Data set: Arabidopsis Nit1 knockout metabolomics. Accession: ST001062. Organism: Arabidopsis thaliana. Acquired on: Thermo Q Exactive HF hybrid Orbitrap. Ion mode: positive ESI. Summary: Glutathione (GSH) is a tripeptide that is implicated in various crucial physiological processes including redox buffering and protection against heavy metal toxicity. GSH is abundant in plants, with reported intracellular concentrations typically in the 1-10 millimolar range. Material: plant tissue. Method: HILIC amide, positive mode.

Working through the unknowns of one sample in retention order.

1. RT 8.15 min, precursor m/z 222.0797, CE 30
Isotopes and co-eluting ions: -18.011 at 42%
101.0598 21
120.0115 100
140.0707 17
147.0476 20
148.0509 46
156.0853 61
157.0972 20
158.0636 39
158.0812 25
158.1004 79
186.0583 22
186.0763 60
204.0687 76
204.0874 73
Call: Ion C8H16NO4S+, likely [M+H]+ of C8H15NO4S; structure open. Likely class: Carboxylic acids and derivatives. This scan alone may not settle the call.
Candidates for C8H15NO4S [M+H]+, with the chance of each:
  5-[(2R)-2-amino-2-carboxyethyl]sulfanylpentanoic acid, NC(CSCCCCC(=O)O)C(=O)O: 46%
  not listed: 54%
Peaks:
  101.0598: C5H9O2+ loss of C3H7NO2S
  120.0115: C3H6NO2S+ loss of C5H10O2
  140.0707: C7H10NO2+ loss of CH6O2S
  147.0476: C6H11O2S+ loss of C2H5NO2
  158.0636: C7H12NOS+ loss of CH2O2 + H2O
  158.0812: C7H12NO3+ loss of CH4OS
  186.0583: C8H12NO2S+ loss of 2 H2O
  186.0763: C8H12NO4+ loss of H4S
  204.0687: C8H14NO3S+ loss of H2O

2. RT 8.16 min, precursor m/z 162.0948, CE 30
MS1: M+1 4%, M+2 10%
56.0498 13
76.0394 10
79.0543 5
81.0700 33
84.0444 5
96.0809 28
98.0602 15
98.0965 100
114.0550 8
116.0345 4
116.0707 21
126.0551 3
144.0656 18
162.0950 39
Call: Ion C7H16NOS+, likely [M+H]+ of C7H15NOS; structure open.
Peaks:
  56.0498: C3H6N+ loss of C4H10OS
  79.0543: C6H7+ loss of CH9NOS
  81.0700: C6H9+ loss of CH7NOS
  84.0444: C4H6NO+ loss of C3H10S
  96.0809: C6H10N+ loss of CH6OS
  98.0602: C5H8NO+ loss of C2H8S
  98.0965: C6H12N+ loss of CH4OS
  162.0950: C7H16NOS+ (precursor)

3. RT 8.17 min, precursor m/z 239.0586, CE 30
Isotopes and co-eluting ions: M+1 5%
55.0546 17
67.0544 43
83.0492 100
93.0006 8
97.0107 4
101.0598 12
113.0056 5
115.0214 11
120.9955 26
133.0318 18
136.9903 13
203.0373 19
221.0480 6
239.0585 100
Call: Ion C8H15O6S+, likely [M+H]+ of C8H14O6S; structure open.
Peaks:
  55.0546: C4H7+ loss of C4H8O6S
  67.0544: C5H7+ loss of C3H8O6S
  83.0492: C5H7O+ loss of C3H8O5S
  93.0006: C2H5O2S+ loss of C6H10O4
  101.0598: C5H9O2+ loss of C3H6O4S
  113.0056: C5H5OS+ loss of C3H10O5
  115.0214: C5H7OS+ loss of C3H8O5
  120.9955: C3H5O3S+ loss of C5H10O3
  133.0318: C5H9O2S+ loss of C3H6O4
  136.9903: C3H5O4S+ loss of C5H10O2
  203.0373: C8H11O4S+ loss of 2 H2O
  221.0480: C8H13O5S+ loss of H2O
  239.0585: C8H15O6S+ (precursor)
